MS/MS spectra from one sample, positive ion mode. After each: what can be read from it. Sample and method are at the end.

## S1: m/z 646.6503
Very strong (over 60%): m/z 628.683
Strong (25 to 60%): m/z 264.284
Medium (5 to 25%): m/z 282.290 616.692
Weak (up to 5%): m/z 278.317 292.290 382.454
Composition C43H84NO2+; not identified further. This scan alone may not settle the call. Some main peaks are unassigned, so the spectrum may be mixed. Retention time: 25.7 min.

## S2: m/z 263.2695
Very strong (over 60%): m/z 132.139 [C7H18NO+]
Weak (up to 5%): m/z 104.992
Ion formula probably C14H35N2O2+. Retention time: 25.8 min.

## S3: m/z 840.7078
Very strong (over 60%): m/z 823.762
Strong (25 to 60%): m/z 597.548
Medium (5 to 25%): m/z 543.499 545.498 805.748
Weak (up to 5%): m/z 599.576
Composition C53H94NO6+; not identified further. This scan alone may not settle the call. Some main peaks are unassigned, so the spectrum may be mixed. Retention time: 25.8 min.

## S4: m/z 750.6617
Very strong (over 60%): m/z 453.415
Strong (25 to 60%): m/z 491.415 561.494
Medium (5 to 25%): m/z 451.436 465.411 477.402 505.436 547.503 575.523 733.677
Ion formula probably C46H88NO6+. This scan alone may not settle the call. Retention time: 25.8 min.

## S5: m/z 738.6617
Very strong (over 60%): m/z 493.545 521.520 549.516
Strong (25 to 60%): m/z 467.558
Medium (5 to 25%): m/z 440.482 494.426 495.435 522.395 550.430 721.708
Composition C45H88NO6+; not identified further. This scan alone may not settle the call. Retention time: 25.9 min.

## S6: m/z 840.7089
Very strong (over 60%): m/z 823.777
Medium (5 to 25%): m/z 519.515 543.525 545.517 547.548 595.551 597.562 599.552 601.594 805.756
Ion formula probably C53H94NO6+. This scan alone may not settle the call. Retention time: 26.0 min.

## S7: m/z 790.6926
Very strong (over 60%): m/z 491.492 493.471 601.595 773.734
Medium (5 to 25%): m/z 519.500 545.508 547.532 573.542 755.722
Composition C49H92NO6+; not identified further. This scan alone may not settle the call. Retention time: 26.1 min.

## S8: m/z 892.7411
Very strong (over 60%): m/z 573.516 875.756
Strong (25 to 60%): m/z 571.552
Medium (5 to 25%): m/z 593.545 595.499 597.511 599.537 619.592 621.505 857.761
Ion formula probably C57H98NO6+. Retention time: 26.2 min.

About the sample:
Source: Homo sapiens
Instrument: LTQ Velos ETD
Material: blood plasma
Method: LC-MS/MS lipidomics, positive mode
Data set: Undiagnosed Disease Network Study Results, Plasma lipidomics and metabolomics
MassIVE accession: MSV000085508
